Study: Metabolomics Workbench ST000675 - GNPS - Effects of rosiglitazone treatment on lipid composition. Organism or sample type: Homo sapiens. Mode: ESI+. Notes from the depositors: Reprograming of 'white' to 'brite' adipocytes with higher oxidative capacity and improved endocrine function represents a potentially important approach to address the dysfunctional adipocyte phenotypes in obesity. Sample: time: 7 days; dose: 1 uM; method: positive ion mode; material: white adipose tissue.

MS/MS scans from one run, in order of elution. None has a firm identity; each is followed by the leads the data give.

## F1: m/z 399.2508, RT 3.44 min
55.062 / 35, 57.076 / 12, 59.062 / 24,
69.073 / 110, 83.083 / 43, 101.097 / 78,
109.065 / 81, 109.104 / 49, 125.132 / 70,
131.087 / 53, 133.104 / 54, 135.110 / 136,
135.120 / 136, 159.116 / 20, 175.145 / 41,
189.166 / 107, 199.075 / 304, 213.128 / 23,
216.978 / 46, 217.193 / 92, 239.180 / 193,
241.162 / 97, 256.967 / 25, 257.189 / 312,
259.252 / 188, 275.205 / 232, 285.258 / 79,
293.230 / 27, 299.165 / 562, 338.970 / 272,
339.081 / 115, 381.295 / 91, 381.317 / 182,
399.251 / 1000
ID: Best ion formula, uncertain: C18H40O7P+.

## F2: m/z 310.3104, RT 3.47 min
55.059 / 18, 57.072 / 15, 69.072 / 27,
71.087 / 16, 81.073 / 16, 83.086 / 36 C6H11+,
93.069 / 14, 95.087 / 12 C7H11+, 97.072 / 13,
97.103 / 41 C7H13+, 101.058 / 35, 107.083 / 13,
109.100 / 17 C8H13+, 111.116 / 20 C8H15+, 114.090 / 13,
121.099 / 15, 128.106 / 13, 135.116 / 28 C10H15+,
149.032 / 17, 149.132 / 39 C11H17+, 163.149 / 31 C12H19+,
170.152 / 12, 177.158 / 12, 181.160 / 11 C12H21O+,
183.188 / 15, 191.178 / 14, 209.159 / 16,
212.202 / 17 C13H26NO+ (C7H14 lost), 237.118 / 22, 268.272 / 18,
275.273 / 112 C20H35+ (H2O + NH3 lost), 293.183 / 153, 293.210 / 12,
293.217 / 12, 293.284 / 146 C20H37O+ (NH3 lost), 310.311 / 1000 C20H40NO+ (precursor)
ID: Ion formula C20H40NO+; adduct and structure open.

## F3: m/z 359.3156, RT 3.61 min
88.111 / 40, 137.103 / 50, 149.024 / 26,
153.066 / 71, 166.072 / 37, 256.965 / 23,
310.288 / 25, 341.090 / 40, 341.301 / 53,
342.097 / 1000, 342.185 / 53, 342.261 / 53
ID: Best ion formula, uncertain: C21H43O4+. A better scan would help confirm this. Much of the strong signal is not assigned to this ion.

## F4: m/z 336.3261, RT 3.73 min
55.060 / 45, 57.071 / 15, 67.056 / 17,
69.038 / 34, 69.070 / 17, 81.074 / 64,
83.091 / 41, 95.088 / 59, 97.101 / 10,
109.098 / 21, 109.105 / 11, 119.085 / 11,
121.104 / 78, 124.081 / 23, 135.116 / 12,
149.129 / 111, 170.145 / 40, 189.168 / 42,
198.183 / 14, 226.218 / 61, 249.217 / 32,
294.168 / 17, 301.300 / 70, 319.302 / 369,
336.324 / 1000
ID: Best ion formula, uncertain: C22H42NO+.

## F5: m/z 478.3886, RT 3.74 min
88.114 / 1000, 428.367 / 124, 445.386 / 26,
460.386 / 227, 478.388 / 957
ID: Best ion formula, uncertain: C29H52NO4+. A better scan would help confirm this. Much of the strong signal is not assigned to this ion.

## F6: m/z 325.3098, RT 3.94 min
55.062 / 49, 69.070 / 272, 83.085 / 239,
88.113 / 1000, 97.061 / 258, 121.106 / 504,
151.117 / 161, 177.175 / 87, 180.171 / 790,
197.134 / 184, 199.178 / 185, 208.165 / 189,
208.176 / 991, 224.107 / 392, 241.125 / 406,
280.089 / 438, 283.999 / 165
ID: Small ions: 88.113 C5H14N+, 83.085 C6H11+, 69.070 C5H9+.

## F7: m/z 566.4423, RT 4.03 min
88.114 / 559, 119.086 / 40 C9H11+, 133.102 / 121 C10H13+,
138.100 / 24, 147.118 / 53 C11H15+, 149.022 / 29,
151.113 / 28, 157.100 / 58 C12H13+, 159.114 / 29,
175.150 / 34, 176.122 / 41, 182.108 / 42,
193.094 / 27, 209.133 / 28, 210.139 / 49,
211.151 / 28, 212.151 / 31, 270.192 / 25,
271.253 / 45, 283.207 / 141 C20H27O+, 284.215 / 94,
336.240 / 35, 348.243 / 27, 350.255 / 87 C17H36NO6+,
361.250 / 95, 362.257 / 119 C18H36NO6+, 369.352 / 1000 C27H45+,
391.289 / 44, 419.362 / 24, 427.299 / 50,
428.309 / 68, 461.371 / 33, 479.375 / 76 C29H51O5+ (C4H9NO lost),
486.353 / 85, 524.396 / 35, 548.389 / 34
ID: Best ion formula, uncertain: C33H60NO6+.
Candidates for C33H56O6 [M+NH4]+, with the chance of each: 10% cholesteryl galactoside, CC(C)CCCC(C)C1CCC2C3CC=C4CC(OC5OC(CO)C(O)C(O)C5O)CCC4(C)C3CCC12C; 4% CC(C)CCCC(C)C1CCC2C3CC=C4C(OC5OC(CO)C(O)C(O)C5O)CCCC4(C)C3CCC12C; 3% CC(C)CCCC(C)C1CCC2C3CC=C4CC(OC5C(O)OC(CO)C(O)C5O)CCC4(C)C3CCC12C; 83% not listed

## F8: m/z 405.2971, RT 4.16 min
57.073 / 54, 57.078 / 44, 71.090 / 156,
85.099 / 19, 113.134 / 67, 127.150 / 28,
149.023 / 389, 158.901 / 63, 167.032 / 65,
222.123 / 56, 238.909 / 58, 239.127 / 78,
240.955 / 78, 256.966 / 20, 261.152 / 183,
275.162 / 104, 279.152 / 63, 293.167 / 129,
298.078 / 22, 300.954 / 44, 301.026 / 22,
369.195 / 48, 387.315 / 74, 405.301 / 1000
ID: Best ion formula, uncertain: C25H41O4+. A better scan would help confirm this.

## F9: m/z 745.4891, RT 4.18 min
184.070 / 21, 203.136 / 54, 219.174 / 807 C15H23O+,
587.354 / 45 C41H47O3+, 587.376 / 45, 587.410 / 96,
641.154 / 35, 685.340 / 18, 727.549 / 19,
728.448 / 104, 728.477 / 73, 745.486 / 1000 C44H65N4O6+ (precursor)
ID: [M+NH4]+ of C44H61N3O6; best candidate, uncertain: CC(C)(C)c1cc(Cn2c(=O)n(Cc3cc(C(C)(C)C)c(O)c(C(C)(C)C)c3)c(=O)n(Cc3cc(C(C)(C)C)c(O)c(C(C)(C)C)c3)c2=O)ccc1O.
Candidates for C44H61N3O6 [M+NH4]+, with the chance of each: 59% CC(C)(C)c1cc(Cn2c(=O)n(Cc3cc(C(C)(C)C)c(O)c(C(C)(C)C)c3)c(=O)n(Cc3cc(C(C)(C)C)c(O)c(C(C)(C)C)c3)c2=O)ccc1O; 41% not listed

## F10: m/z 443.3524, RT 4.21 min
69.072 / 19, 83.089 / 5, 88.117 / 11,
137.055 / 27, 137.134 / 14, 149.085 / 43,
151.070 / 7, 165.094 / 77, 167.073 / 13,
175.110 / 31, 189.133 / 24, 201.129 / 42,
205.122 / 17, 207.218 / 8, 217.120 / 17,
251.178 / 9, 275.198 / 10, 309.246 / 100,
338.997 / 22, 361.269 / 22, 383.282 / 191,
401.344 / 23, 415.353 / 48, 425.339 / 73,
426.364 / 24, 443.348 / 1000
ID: Losses from the precursor: C2H2O to 401.344. Small ions: 137.134 C10H17+.

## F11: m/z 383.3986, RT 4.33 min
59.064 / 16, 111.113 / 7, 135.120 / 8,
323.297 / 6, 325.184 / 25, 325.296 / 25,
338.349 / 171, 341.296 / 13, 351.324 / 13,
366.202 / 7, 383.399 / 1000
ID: Best ion formula, uncertain: C24H51N2O+.

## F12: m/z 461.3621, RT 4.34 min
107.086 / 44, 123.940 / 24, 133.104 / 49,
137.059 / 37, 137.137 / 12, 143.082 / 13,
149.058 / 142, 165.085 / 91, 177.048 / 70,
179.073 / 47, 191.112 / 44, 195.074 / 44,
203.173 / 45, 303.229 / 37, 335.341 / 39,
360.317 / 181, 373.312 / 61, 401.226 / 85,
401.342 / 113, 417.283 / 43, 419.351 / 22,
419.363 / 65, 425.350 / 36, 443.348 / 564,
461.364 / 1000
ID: Best ion formula, uncertain: C29H49O4+.

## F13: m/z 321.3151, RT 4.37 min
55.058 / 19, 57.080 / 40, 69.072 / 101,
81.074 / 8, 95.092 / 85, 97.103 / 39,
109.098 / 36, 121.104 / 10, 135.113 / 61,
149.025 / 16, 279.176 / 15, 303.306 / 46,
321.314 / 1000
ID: Ion formula C22H41O+; adduct and structure open. This ion alone may not settle the call.

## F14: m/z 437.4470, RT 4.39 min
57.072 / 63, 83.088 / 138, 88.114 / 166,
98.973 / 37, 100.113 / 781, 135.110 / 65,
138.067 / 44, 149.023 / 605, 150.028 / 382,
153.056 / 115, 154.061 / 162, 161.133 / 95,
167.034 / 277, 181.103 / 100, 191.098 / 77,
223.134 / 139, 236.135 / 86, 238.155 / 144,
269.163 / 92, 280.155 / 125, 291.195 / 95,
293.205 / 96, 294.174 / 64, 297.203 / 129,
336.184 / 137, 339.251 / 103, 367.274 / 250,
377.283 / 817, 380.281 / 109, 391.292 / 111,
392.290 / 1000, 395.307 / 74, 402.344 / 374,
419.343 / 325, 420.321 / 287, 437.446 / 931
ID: Small ions: 161.133 C12H17+, 100.113 C6H14N+, 88.114 C5H14N+.

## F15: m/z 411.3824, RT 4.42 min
57.074 / 15, 59.066 / 24, 67.056 / 80,
69.075 / 15, 74.097 / 48, 81.071 / 36 C6H9+,
97.104 / 28, 107.087 / 20, 109.102 / 569 C8H13+,
127.111 / 112 C8H15O+, 143.154 / 20, 151.022 / 14,
151.075 / 15, 155.136 / 16, 197.131 / 22,
226.088 / 12, 267.265 / 23, 309.250 / 16,
328.158 / 16, 338.231 / 20, 347.304 / 16,
351.111 / 29, 351.176 / 17, 351.239 / 17,
393.317 / 18, 393.371 / 173 C26H49O2+ (H2O lost), 394.298 / 31,
411.385 / 1000 C26H51O3+ (precursor)
ID: Best ion formula, uncertain: C26H51O3+. A better scan would help confirm this.

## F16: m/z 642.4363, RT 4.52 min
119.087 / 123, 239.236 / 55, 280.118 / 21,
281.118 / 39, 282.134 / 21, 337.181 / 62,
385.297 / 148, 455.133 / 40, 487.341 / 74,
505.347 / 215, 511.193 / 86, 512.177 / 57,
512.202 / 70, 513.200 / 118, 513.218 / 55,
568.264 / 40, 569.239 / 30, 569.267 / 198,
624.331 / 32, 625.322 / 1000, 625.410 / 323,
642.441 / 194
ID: Losses from the precursor: NH3 to 625.410. Small ions: 119.087 C9H11+.
